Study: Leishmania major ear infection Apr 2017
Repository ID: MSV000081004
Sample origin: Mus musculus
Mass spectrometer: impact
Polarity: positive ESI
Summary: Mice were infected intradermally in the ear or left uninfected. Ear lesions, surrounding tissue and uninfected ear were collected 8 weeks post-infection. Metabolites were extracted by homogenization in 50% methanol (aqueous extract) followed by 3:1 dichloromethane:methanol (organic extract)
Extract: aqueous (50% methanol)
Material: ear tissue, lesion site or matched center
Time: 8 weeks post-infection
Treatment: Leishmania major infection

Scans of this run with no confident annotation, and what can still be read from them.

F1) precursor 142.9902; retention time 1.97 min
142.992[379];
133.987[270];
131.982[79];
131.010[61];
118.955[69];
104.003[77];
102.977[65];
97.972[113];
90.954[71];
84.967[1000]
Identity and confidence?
Likely inorganic or metal-containing ion.

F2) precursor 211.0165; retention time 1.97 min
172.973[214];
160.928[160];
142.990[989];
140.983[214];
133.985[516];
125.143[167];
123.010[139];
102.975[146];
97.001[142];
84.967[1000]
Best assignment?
Likely inorganic or metal-containing ion. A better scan would help confirm this.

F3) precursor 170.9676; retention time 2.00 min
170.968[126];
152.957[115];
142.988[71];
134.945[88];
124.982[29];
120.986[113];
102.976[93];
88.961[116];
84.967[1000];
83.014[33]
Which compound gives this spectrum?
Likely inorganic or metal-containing ion.
